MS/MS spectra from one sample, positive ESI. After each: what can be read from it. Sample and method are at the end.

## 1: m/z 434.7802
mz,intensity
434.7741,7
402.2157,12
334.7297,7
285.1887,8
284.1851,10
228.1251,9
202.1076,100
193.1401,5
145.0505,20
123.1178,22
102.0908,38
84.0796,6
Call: Small ions: 123.1178 C9H15+, 84.0796 C5H10N+. Formula: undetermined. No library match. It comes off at 3.1 min.

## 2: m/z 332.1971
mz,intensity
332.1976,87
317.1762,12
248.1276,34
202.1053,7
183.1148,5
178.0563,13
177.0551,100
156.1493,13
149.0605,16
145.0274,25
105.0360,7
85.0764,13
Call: Small ions: 85.0764 C4H9N2+. Formula candidates: C18H26N3O3+ 0.50. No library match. It comes off at 3.1 min.

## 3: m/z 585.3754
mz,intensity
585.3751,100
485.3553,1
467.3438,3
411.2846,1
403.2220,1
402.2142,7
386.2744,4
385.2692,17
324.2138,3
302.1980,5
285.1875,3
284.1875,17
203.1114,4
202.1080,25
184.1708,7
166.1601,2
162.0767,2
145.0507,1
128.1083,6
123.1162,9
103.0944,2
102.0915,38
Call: Main product ions: 202.1080 C9H16NO4+, 102.0915 C5H12NO+. Likely formula C30H52N2O9 ([M+H]+, ion C30H53N2O9+). Confidence 0.71. It comes off at 2.8 min.

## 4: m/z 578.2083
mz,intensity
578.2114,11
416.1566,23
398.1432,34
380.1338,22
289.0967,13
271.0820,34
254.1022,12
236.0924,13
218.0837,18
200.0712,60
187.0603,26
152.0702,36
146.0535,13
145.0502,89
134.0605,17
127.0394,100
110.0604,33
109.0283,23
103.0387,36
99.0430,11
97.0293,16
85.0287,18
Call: Mass differences fit C6H10O5 to 416.1566, C6H12O6 to 398.1432, C12H20O10 to 254.1022. Main product ions: 200.0712 C12H10NO2+, 145.0502 C6H9O4+, 127.0394 C6H7O3+. Likely formula C24H35NO15 ([M+H]+, ion C24H36NO15+). Likely class: Saccharolipids. Confidence 0.89. It comes off at 2.4 min.

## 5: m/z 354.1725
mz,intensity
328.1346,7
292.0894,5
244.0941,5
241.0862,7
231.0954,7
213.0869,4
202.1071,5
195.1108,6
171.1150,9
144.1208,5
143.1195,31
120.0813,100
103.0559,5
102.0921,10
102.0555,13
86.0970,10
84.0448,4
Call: Small ions: 102.0555 C4H8NO2+, 86.0970 C5H12N+. Formula: undetermined. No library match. It comes off at 3.2 min.

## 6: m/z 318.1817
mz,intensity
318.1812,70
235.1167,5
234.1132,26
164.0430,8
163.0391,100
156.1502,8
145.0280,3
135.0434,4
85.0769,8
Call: Formula candidates: C17H24N3O3+ 0.70. If right, neutral C17H23N3O3, [M+H]+. If C17H24N3O3+: fragment formulas: 234.1132 C13H16NO3+, 163.0391 C9H7O3+. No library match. It comes off at 2.6 min.

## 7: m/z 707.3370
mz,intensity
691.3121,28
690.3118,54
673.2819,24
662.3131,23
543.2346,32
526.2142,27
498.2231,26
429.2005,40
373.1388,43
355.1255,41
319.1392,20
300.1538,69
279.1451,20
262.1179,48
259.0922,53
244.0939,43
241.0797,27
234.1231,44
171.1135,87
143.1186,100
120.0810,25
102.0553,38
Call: Mass differences fit NH3 to 690.3118, CH3NO to 662.3131. Small ions: 102.0553 C4H8NO2+. Formula candidates: C30H51N4O15+ 0.41; C42H47N2O8+ 0.14; C35H51N2O13+ 0.10. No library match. It comes off at 3.2 min.

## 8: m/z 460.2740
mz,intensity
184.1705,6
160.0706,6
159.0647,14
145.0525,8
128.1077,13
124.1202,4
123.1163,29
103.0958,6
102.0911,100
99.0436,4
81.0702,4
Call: Formula candidates: C26H38NO6+ 0.15. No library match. It comes off at 3.4 min.

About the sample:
Source given for the study: food metagenome
Mass spectrometer: maXis
Preparation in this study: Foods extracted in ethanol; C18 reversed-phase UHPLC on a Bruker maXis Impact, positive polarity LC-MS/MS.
Study design: Untargeted LC-MS/MS metabolomics of simple and complex foods extracted in ethanol, part of a global food survey (plate 1). Samples were run at different dilutions alongside solvent blanks and standard mixes.
Run details: method: C18 RP-UHPLC, positive mode, maXis Impact; extract: ethanol; material: food; dose: 1x dilution
Dataset: FOOD Project - Plate 1
Keywords: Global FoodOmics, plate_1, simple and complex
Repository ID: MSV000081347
